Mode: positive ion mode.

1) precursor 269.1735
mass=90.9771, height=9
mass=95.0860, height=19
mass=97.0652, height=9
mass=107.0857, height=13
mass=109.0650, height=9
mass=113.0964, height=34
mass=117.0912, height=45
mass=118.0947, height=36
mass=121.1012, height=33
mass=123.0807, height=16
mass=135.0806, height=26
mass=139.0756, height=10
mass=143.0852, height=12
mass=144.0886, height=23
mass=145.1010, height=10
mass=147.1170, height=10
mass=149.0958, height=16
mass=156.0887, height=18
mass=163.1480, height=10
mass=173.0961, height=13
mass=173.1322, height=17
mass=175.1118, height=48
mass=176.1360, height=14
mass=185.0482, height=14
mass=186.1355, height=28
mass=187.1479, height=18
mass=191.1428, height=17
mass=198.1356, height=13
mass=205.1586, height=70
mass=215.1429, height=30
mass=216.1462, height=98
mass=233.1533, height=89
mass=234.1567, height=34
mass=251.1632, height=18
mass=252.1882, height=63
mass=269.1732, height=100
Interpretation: Best ion formula, uncertain: C15H25O4+. The call may need more than this one scan. Retention 3.7 min.
Peak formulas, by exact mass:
m/z 269.1732 C15H25O4+ (precursor)
m/z 251.1632 C15H23O3+ loss of H2O
m/z 233.1533 C15H21O2+ loss of 2 H2O
m/z 215.1429 C15H19O+ loss of 3 H2O
m/z 205.1586 C14H21O+ loss of CH2O2 + H2O
m/z 191.1428 C13H19O+ loss of C2H6O3
m/z 187.1479 C14H19+ loss of CH6O4
m/z 175.1118 C12H15O+ loss of C3H10O3
m/z 173.1322 C13H17+ loss of C2H8O4
m/z 173.0961 C12H13O+ loss of C3H12O3
m/z 163.1480 C12H19+
m/z 149.0958 C10H13O+
m/z 147.1170 C11H15+
m/z 145.1010 C11H13+
m/z 143.0852 C11H11+
m/z 139.0756 C8H11O2+
m/z 135.0806 C9H11O+
m/z 123.0807 C8H11O+
m/z 121.1012 C9H13+
m/z 117.0912 C6H13O2+
m/z 113.0964 C7H13O+
m/z 109.0650 C7H9O+
m/z 107.0857 C8H11+
m/z 97.0652 C6H9O+
m/z 95.0860 C7H11+

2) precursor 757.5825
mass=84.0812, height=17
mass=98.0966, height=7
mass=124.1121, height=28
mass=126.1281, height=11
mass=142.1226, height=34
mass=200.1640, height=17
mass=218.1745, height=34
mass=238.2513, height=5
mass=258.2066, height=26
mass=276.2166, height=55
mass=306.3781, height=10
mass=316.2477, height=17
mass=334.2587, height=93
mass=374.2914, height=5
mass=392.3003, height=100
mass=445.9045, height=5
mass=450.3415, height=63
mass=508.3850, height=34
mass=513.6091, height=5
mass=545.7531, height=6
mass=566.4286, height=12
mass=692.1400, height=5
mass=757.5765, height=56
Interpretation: Small ions: 126.1281 C8H16N+, 124.1121 C8H14N+, 98.0966 C6H12N+, 84.0812 C5H10N+. Commonly read as 84.0812 (lysine or pipecolate immonium), though other structures fit. Formula candidates: C42H82N2O7P+ (90% of fragment height). Retention 4.0 min.

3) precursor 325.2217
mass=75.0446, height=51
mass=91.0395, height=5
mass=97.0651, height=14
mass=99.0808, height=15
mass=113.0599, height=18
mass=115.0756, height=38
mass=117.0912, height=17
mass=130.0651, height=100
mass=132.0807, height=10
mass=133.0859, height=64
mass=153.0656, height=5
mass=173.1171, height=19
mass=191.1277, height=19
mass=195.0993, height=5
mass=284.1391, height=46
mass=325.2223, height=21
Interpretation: Composition C15H33O7+; not identified further. Retention 3.7 min.
Peak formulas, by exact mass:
m/z 325.2223 C15H33O7+ (precursor)
m/z 191.1277 C9H19O4+
m/z 173.1171 C9H17O3+
m/z 133.0859 C6H13O3+
m/z 117.0912 C6H13O2+
m/z 115.0756 C6H11O2+
m/z 113.0599 C6H9O2+
m/z 99.0808 C6H11O+
m/z 97.0651 C6H9O+
m/z 91.0395 C3H7O3+
m/z 75.0446 C3H7O2+

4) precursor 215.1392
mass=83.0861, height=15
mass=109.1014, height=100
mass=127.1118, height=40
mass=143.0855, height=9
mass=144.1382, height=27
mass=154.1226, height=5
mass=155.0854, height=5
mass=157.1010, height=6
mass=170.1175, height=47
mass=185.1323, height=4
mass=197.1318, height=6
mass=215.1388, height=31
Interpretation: Ion C10H19N2O3+, likely [M+H]+ of C10H18N2O3; structure open. Retention 3.6 min.
Peak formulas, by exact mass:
m/z 215.1388 C10H19N2O3+ (precursor)
m/z 170.1175 C9H16NO2+ loss of CH3NO
m/z 154.1226 C9H16NO+ loss of CH3NO2
m/z 144.1382 C8H18NO+ loss of C2HNO2
m/z 127.1118 C8H15O+ loss of C2H4N2O2
m/z 109.1014 C8H13+
m/z 83.0861 C6H11+

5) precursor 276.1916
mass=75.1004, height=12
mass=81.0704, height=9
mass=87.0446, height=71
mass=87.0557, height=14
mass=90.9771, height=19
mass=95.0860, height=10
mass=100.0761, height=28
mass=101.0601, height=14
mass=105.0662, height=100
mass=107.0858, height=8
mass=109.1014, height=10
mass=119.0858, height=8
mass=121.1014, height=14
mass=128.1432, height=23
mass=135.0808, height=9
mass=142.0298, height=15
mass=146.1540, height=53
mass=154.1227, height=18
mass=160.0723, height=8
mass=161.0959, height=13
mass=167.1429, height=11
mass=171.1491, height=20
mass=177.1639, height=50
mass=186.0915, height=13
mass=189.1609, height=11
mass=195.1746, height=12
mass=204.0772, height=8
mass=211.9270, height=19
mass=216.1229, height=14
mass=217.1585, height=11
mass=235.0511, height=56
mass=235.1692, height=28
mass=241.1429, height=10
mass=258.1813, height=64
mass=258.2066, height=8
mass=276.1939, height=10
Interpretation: Best ion formula, uncertain: C12H26N3O4+. This scan alone may not settle the call. Retention 4.0 min.
Peak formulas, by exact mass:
m/z 276.1939 C12H26N3O4+ (precursor)
m/z 258.1813 C12H24N3O3+ loss of H2O
m/z 216.1229 C10H18NO4+ loss of C2H8N2
m/z 189.1609 C9H21N2O2+ loss of C3H5NO2
m/z 171.1491 C9H19N2O+
m/z 167.1429 C11H19O+
m/z 161.0959 C11H13O+
m/z 160.0723 C5H10N3O3+
m/z 154.1227 C9H16NO+
m/z 146.1540 C8H20NO+
m/z 135.0808 C9H11O+
m/z 128.1432 C8H18N+
m/z 121.1014 C9H13+
m/z 119.0858 C9H11+
m/z 109.1014 C8H13+
m/z 107.0858 C8H11+
m/z 105.0662 C3H9N2O2+
m/z 101.0601 C5H9O2+
m/z 100.0761 C5H10NO+
m/z 95.0860 C7H11+
m/z 87.0557 C3H7N2O+
m/z 87.0446 C4H7O2+
m/z 81.0704 C6H9+

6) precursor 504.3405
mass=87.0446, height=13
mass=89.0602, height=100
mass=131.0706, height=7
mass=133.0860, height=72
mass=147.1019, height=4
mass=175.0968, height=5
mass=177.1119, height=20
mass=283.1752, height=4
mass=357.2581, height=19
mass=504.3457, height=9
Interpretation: Tentatively CCOCCOCCOCCOCCOCCOCCOCCOCCOCCOCCO (C22H46O11, [M+NH4]+). Class: Organooxygen compounds. Retention 3.8 min.
Peak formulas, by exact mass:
m/z 283.1752 C12H27O7+
m/z 177.1119 C8H17O4+
m/z 175.0968 C8H15O4+
m/z 147.1019 C7H15O3+
m/z 133.0860 C6H13O3+
m/z 131.0706 C6H11O3+
m/z 89.0602 C4H9O2+
m/z 87.0446 C4H7O2+
Structure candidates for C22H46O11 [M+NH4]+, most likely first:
CCOCCOCCOCCOCCOCCOCCOCCOCCOCCOCCO, p=0.62
OCCOCCOCCOCCOCCCCOCCOCCOCCOCCOCCO, p=0.03
other, p=0.35

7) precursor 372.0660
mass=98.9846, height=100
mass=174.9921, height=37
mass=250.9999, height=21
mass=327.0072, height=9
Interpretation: Formula candidates: C9H20NNaO11P+ (84% of fragment height). Retention 3.7 min.

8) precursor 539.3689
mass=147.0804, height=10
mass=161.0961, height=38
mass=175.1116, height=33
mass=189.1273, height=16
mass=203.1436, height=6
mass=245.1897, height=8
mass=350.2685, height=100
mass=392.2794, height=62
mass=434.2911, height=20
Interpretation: Formula candidates: C29H51N2O7+ (94% of fragment height). Retention 3.8 min.

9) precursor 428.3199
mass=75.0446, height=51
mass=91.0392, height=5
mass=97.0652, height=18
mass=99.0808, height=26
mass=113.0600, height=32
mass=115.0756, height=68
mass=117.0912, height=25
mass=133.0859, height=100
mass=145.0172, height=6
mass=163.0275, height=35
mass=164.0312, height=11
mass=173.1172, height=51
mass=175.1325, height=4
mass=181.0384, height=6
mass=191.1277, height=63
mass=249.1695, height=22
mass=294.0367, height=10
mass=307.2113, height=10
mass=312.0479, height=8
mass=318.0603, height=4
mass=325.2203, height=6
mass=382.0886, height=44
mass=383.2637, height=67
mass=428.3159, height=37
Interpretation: Precursor loses C2H7N to 383.2637. Formula candidates: C24H46NO3S+ (65% of fragment height). The first would be C24H45NO3S as [M+H]+. Under C24H46NO3S+: assigned ions: 383.2637 C22H39O3S+, 325.2203 C19H33O2S+, 175.1325 C9H19O3+, 173.1172 C9H17O3+, 117.0912 C6H13O2+, 115.0756 C6H11O2+, 113.0600 C6H9O2+, 99.0808 C6H11O+, 97.0652 C6H9O+, 91.0392 C3H7O3+, 75.0446 C3H7O2+. Retention 3.9 min.

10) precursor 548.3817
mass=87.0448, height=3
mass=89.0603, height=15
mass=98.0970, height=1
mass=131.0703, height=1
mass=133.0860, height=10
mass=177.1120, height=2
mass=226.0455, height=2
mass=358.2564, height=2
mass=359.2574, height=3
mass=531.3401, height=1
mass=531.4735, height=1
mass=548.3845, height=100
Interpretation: Small ions: 98.0970 C6H12N+, 89.0603 C4H9O2+, 87.0448 C4H7O2+. Commonly read as 89.0603 (polyethylene glycol unit), though other structures fit. Retention 3.8 min.

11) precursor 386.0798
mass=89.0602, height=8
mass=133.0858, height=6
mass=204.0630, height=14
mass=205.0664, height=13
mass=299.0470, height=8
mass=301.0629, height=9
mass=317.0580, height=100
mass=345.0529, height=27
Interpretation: Formula candidates: C18H16N3O5S+ (92% of fragment height); C19H17NO6P+ (95% of fragment height). The first would be C18H15N3O5S as [M+H]+. Under C18H16N3O5S+: assigned ions: 345.0529 C16H13N2O5S+, 205.0664 C15H9O+, 204.0630 C6H10N3O5+. Retention 3.8 min.

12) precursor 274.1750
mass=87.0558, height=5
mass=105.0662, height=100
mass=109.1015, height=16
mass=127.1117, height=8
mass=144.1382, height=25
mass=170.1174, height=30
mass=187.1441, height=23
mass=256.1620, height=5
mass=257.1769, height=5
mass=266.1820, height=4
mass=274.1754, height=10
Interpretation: Formula candidates: C12H24N3O4+ (81% of fragment height). The first would be C12H23N3O4 as [M+H]+. Under C12H24N3O4+: fragments: 187.1441 C9H19N2O2+, 170.1174 C9H16NO2+, 144.1382 C8H18NO+, 127.1117 C8H15O+, 109.1015 C8H13+, 105.0662 C3H9N2O2+, 87.0558 C3H7N2O+. Retention 3.9 min.

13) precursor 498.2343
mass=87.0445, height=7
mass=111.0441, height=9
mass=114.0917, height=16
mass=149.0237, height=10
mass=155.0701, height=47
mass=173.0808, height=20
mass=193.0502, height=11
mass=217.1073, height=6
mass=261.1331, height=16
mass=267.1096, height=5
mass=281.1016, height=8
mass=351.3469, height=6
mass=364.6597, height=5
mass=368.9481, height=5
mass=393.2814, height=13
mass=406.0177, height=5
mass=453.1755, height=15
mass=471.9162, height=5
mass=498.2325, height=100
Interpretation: Precursor loses C2H7N to 453.1755. Small ions: 87.0445 C4H7O2+. Formula candidates: C24H36NO10+ (74% of fragment height); C25H40NO5S2+ (74% of fragment height). Retention 3.8 min.

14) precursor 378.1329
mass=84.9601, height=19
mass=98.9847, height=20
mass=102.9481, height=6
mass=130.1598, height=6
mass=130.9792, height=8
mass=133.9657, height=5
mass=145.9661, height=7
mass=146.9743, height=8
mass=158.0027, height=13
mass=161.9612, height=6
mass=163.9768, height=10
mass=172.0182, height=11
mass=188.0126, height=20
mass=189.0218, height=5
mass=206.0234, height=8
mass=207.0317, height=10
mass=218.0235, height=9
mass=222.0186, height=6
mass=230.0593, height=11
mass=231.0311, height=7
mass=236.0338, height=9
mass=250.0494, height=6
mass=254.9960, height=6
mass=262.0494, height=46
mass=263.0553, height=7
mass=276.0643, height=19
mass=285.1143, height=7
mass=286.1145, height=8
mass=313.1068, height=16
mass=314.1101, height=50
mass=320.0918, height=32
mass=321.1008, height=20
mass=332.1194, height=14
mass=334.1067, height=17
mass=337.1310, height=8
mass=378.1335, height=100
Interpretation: Small ions: 130.1598 C8H20N+. Formula candidates: C14H24N3O7S+ (85% of fragment height). Retention 3.6 min.

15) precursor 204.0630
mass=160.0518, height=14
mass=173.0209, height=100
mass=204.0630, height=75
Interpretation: Best ion formula, uncertain: C9H11NNaO3+. Retention 3.8 min.
Peak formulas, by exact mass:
m/z 204.0630 C9H11NNaO3+ (precursor)
m/z 173.0209 C8H6NaO3+ loss of CH5N

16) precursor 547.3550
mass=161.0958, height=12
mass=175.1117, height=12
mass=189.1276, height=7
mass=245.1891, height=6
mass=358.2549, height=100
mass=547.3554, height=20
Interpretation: Formula candidates: C34H47N2O4+ (96% of fragment height). Retention 3.7 min.

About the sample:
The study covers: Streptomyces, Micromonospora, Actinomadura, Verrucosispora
MS platform: Q Exactive
Study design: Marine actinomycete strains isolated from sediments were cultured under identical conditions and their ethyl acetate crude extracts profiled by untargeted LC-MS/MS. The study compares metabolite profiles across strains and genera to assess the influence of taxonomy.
Extract: ethyl acetate
Material: bacterial culture crude extract
Strain: PTE-010
Medium: medium A1
Method: Q Exactive, C18, positive mode
Time: 7 days
Study: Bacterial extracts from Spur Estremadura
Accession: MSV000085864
